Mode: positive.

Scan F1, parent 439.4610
59.0630 [0.029] | 59.0690 [0.017] | 83.0855 [0.069] C6H11+ | 98.9733 [0.030] | 100.1125 [1.000] C6H14N+ | 214.9544 [0.066] | 239.1478 [0.035] | 240.1431 [0.023] | 340.3547 [0.028] | 352.3643 [0.078] | 422.3446 [0.031] | 439.4558 [0.392].
Best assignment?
Composition C28H59N2O+; not identified further. A better scan would help confirm this. RT = 327 s

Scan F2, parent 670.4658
119.0859 [0.261] C9H11+ | 385.2931 [0.035] | 519.3669 [0.047] C31H51O6+ | 533.3484 [0.022] | 653.4396 [1.000] C40H61O7+ | 670.4654 [0.380] C40H64NO7+ (precursor).
What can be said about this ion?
Ion C40H64NO7+, likely [M+NH4]+ of C40H60O7; structure open. RT = 327 s.
Chance of each structure for C40H60O7 [M+NH4]+: 30% CCCCCCCCCCCCCCCCCC(=O)OCC(O)C1OC(c2ccc(C)cc2)OC2COC(c3ccc(C)cc3)OC21 | 3% CCCCCCCCCCCCCCCCCC(=O)OCC(O)C1OC(c2ccc(C)c(C)c2)OC2COC(c3ccccc3)OC21 (in silico) | 3% CCCCCCCCCCCCCCCC(=O)OCC(O)C1OC(c2ccc(CC)cc2)OC2COC(c3ccc(CC)cc3)OC21 (in silico) | 64% none of these

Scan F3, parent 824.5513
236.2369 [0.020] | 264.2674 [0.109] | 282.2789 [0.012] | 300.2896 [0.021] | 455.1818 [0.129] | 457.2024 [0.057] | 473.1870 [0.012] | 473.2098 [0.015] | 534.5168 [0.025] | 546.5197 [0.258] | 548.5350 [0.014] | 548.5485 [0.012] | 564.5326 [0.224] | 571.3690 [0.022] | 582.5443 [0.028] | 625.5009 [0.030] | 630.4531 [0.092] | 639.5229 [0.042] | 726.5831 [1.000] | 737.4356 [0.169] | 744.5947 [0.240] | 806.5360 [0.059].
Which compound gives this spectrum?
Ion formula probably C42H82NO12S+. RT = 329 s

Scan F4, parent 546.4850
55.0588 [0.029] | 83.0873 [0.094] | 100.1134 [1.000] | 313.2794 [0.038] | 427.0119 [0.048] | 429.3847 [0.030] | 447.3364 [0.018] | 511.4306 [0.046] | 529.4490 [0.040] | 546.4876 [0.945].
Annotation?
Formula candidates: C35H64NO3+ 0.42. Fragments with one fitting formula: 100.1134 C6H14N+. RT = 334 s

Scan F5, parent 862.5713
100.1133 [0.016] | 585.5231 [1.000] C39H69O3+ | 586.5573 [0.019] | 677.5508 [0.054] C38H78O7P+ | 782.5367 [0.020] | 845.5544 [0.375] C45H82O12P+ | 862.5691 [0.156].
Identity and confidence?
Tentatively the lipid PI O-36:4 (C45H81O12P, [M+NH4]+). A better scan would help confirm this. RT = 335 s

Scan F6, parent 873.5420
184.0735 [0.105] C9H12O4+• | 195.0344 [0.111] | 253.0908 [0.073] C9H17O8+ | 327.2892 [0.098] C20H39O3+ | 569.3077 [0.017] | 589.5167 [0.029] | 612.5354 [0.054] | 613.5203 [1.000] C40H69O4+ | 679.3459 [0.016] | 679.3658 [0.040] | 679.5243 [0.051] | 688.6262 [0.105] | 760.2383 [0.034] | 776.5952 [0.025] | 790.3424 [0.017] | 793.5788 [0.058] | 793.5992 [0.104] | 813.4768 [0.057] | 813.5185 [0.036] | 853.5049 [0.018] | 856.5245 [0.073] | 873.5434 [0.430] C46H82O13P+ (precursor).
What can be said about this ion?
Likely the lipid PI 37:4 (C46H81O13P, [M+H]+). A better scan would help confirm this. RT = 336 s

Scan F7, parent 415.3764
57.0731 [0.040] | 71.0879 [0.033] | 81.0711 [0.037] | 95.0877 [0.041] | 111.1166 [0.031] | 195.0359 [0.034] | 221.0869 [0.078] | 232.9828 [0.048] | 234.9796 [0.028] | 295.0197 [0.028] | 301.1397 [0.027] | 303.0861 [0.091] | 305.3249 [0.030] | 323.3328 [0.185] C22H43O+ | 326.9660 [0.027] | 341.3400 [0.071] C22H45O2+ | 364.7581 [0.028] | 397.3677 [1.000] C25H49O3+ | 398.2366 [0.039] | 398.3180 [0.030] | 398.3728 [0.039] | 415.3810 [0.312] C25H51O4+ (precursor).
Which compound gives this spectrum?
Tentatively the lipid MG 22:0 (C25H50O4, [M+H]+). A better scan would help confirm this. RT = 338 s

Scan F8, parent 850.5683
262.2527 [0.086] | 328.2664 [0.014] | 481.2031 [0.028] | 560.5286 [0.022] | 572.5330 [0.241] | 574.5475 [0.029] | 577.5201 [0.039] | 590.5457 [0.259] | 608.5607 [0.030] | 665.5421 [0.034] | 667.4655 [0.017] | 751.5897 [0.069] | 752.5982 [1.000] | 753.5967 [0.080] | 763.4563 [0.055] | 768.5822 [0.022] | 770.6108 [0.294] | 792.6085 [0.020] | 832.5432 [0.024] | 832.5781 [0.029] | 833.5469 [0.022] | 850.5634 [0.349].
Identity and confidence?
Composition C44H84NO12S+; not identified further. RT = 339 s

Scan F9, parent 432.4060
57.0725 [0.024] | 71.0871 [0.024] | 85.1032 [0.017] | 95.0868 [0.025] | 97.1029 [0.019] | 109.1016 [0.017] | 111.1167 [0.012] | 116.9672 [0.013] | 123.1190 [0.012] | 137.1323 [0.014] | 195.0363 [0.039] | 196.0400 [0.022] | 237.0819 [0.033] | 238.0866 [0.050] | 270.3120 [0.023] | 305.3221 [0.030] | 323.3311 [0.149] C22H43O+ | 341.3403 [0.045] C22H45O2+ | 344.2921 [0.014] | 397.3659 [1.000] C25H49O3+ | 415.2512 [0.036] | 415.3773 [0.526] C25H51O4+.
What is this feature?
Tentatively the lipid MG 22:0 (C25H50O4, [M+NH4]+). RT = 340 s

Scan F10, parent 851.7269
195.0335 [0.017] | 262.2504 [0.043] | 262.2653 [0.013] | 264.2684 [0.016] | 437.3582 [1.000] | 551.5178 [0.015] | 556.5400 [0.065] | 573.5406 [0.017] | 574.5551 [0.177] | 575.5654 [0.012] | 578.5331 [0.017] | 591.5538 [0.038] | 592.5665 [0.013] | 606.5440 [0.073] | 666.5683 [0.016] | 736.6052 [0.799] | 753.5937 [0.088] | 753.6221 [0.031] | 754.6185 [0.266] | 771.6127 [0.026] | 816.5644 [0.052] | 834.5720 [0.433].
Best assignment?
Composition C50H100NaO8+; not identified further. This ion alone may not settle the call. Much of the strong signal is not assigned to this ion. RT = 341 s

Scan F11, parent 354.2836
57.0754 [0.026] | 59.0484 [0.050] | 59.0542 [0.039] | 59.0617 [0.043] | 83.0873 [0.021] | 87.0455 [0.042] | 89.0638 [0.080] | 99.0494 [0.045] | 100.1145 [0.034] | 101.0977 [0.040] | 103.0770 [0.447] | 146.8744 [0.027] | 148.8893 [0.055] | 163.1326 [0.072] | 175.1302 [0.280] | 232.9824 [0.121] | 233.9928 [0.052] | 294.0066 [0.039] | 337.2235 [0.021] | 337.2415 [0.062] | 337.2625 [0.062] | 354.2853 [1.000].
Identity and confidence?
Fragments with one fitting formula: 163.1326 C8H19O3+, 59.0617 C2H7N2+, 59.0484 C3H7O+. RT = 342 s

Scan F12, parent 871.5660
184.0763 [0.057] | 262.2653 [0.024] | 575.5485 [0.018] | 575.5732 [0.029] | 611.5377 [1.000] C41H71O3+ | 612.2810 [0.017] | 736.6052 [0.019] | 737.5845 [0.040] | 737.6122 [0.166] | 738.6193 [0.032] | 739.6146 [0.231] C44H83O8+ | 755.6108 [0.034] | 755.6368 [0.021] | 772.6235 [0.019] | 774.5685 [0.044] | 813.6548 [0.020] | 813.6942 [0.040] | 819.5793 [0.020] | 827.4771 [0.020] | 837.5767 [0.221] | 854.5444 [0.017] | 854.5920 [0.020].
Annotation?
Likely the lipid PI O-38:5 (C47H83O12P, [M+H]+). RT = 344 s

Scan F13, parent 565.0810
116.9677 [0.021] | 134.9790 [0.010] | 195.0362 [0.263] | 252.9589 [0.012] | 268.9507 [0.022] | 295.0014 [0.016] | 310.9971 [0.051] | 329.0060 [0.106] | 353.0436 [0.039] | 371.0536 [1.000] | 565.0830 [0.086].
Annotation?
Formula candidates: C27H22N2O8PS+ 0.13; C16H27N2O16P2+ 0.13. RT = 345 s

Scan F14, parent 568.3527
284.2942 [0.012] | 327.0775 [0.086] C18H16O4P+ | 383.1388 [0.188] C22H24O4P+ | 439.1998 [0.662] | 495.2653 [0.428] C30H40O4P+ | 550.5540 [0.022] | 551.3268 [1.000] C34H48O4P+ | 568.3586 [0.117] C34H51NO4P+ (precursor).
Annotation?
Ion C34H51NO4P+, likely [M+NH4]+ of C34H47O4P; structure open. RT = 345 s.
Chance of each structure for C34H47O4P [M+NH4]+: 22% bis(2,4-ditert-butylphenyl) phenyl phosphate, CC(C)(C)c1ccc(OP(=O)(Oc2ccccc2)Oc2ccc(C(C)(C)C)cc2C(C)(C)C)c(C(C)(C)C)c1 | 12% CC(C)(C)c1ccc(OP(=O)(Oc2ccc(C(C)(C)C)cc2)Oc2ccc(C(C)(C)C)cc2C(C)(C)C)cc1 (in silico) | 66% none of these

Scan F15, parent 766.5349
184.0740 [0.012] | 311.2363 [0.012] | 575.6852 [0.018] | 577.5175 [1.000] C37H69O4+ | 579.5286 [0.092] | 580.5262 [0.030] | 581.5255 [0.092] | 623.5019 [0.321] | 625.5099 [0.041] | 667.4489 [0.012] | 708.5518 [0.016] | 749.5272 [0.094] | 749.5521 [0.017] | 766.5381 [0.471] C43H77NO8P+ (precursor).
Identity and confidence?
Ion formula probably C43H77NO8P+. RT = 346 s

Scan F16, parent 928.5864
341.3043 [0.014] | 651.5327 [1.000] | 911.5621 [0.151] C49H84O13P+ | 928.5883 [0.139] C49H87NO13P+ (precursor).
Best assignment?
Tentatively the lipid PI 40:6 (C49H83O13P, [M+NH4]+). RT = 346 s

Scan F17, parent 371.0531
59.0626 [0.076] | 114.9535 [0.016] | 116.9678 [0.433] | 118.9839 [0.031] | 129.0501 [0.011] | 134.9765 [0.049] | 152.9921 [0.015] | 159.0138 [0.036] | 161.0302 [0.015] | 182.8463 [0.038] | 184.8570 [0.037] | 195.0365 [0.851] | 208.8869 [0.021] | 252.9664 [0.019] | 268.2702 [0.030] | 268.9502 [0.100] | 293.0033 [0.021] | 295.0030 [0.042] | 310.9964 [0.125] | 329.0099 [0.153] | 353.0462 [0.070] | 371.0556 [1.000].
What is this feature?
Reads as metal adduct ion. RT = 347 s

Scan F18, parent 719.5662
86.0981 [0.007] | 125.0008 [0.009] | 184.0740 [0.385] C5H15NO4P+ | 282.2788 [0.008] | 308.2954 [0.015] C20H38NO+ | 575.5040 [0.016] | 576.5042 [0.239] | 701.5552 [0.020] | 702.5222 [0.026] | 717.2503 [0.010] | 719.5669 [1.000] C39H80N2O7P+ (precursor).
What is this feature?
Ion formula probably C39H80N2O7P+. RT = 348 s

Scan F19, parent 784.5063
59.0627 [0.070] | 184.0728 [0.068] | 207.9978 [0.182] C3H8NNaO6P+ | 577.5199 [0.123] | 599.4719 [0.019] C38H63O5+ | 599.5051 [0.077] | 603.5350 [0.014] | 603.5610 [0.009] | 697.4863 [0.038] | 781.9729 [0.019] | 781.9907 [0.008] | 784.5096 [1.000] C40H76NNaO10P+ (precursor).
What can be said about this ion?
Ion C40H76NNaO10P+, likely [M+Na]+ of C40H76NO10P; structure open. Likely class: Glycerophospholipids. RT = 348 s

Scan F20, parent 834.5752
59.0626 [0.013] | 184.0717 [0.029] | 184.0857 [0.005] | 195.0343 [0.006] | 262.2545 [0.055] C18H32N+ | 357.0551 [0.007] | 556.5383 [0.051] | 574.5560 [0.088] C38H72NO2+ | 592.5602 [0.034] | 603.5246 [0.014] | 605.5442 [0.007] | 649.4767 [0.007] | 649.5167 [0.201] C43H69O4+ | 649.5980 [0.026] C42H81O2S+ | 735.5640 [0.013] | 736.6027 [0.350] | 754.6160 [0.133] C44H84NO8+ | 776.5806 [0.034] | 816.5787 [0.008] | 834.5814 [1.000] C44H84NO11S+ (precursor).
Identity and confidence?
Ion formula probably C44H84NO11S+. RT = 349 s

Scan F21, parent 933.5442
203.0577 [0.006] | 262.0503 [0.021] | 283.0250 [0.028] | 307.2432 [0.008] | 339.2886 [0.011] | 341.3061 [0.147] C21H41O3+ | 361.2757 [0.011] | 395.3191 [0.029] C24H43O4+ | 463.3925 [0.006] | 605.2907 [0.011] | 627.5283 [0.484] | 628.5250 [0.085] | 628.5660 [0.011] | 651.5276 [0.033] | 653.5300 [0.008] | 654.5568 [0.023] | 673.5181 [0.084] | 739.5349 [0.030] | 850.2740 [0.009] | 916.5471 [0.020] | 930.5651 [0.018] | 933.5416 [1.000] C49H83NaO13P+ (precursor).
Identity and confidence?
Likely the lipid PI 40:6 (C49H83O13P, [M+Na]+). RT = 349 s

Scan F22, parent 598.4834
58.9974 [0.012] | 76.0233 [0.083] | 81.0716 [0.007] | 122.0278 [0.157] C3H8NO2S+ | 137.1304 [0.007] | 195.0349 [0.021] | 221.2253 [0.009] | 239.2428 [0.036] | 314.2203 [0.007] | 314.2533 [0.220] C18H36NOS+ | 342.2469 [0.527] C19H36NO2S+ | 342.2953 [0.007] | 360.2560 [0.559] C19H38NO3S+ | 598.4858 [1.000] C35H68NO4S+ (precursor).
Best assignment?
Ion formula probably C35H68NO4S+. RT = 352 s.
Chance of each structure for C35H67NO4S [M+H]+: 24% 2-[di(hexadecanoyl)amino]-3-sulfanylpropanoic acid, CCCCCCCCCCCCCCCC(=O)N(C(=O)CCCCCCCCCCCCCCC)C(CS)C(=O)O | 13% 2-(hexadecanoylamino)-3-hexadecanoylsulfanylpropanoic acid, CCCCCCCCCCCCCCCC(=O)NC(CSC(=O)CCCCCCCCCCCCCCC)C(=O)O | 63% none of these

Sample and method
Source: Mus musculus
Strain: BTBR
Time: 36 weeks of age
Treatment: high-fat diet (54% kcal lard)
Material: sciatic nerve
Method: QTOF positive mode
Genotype: wild type
Data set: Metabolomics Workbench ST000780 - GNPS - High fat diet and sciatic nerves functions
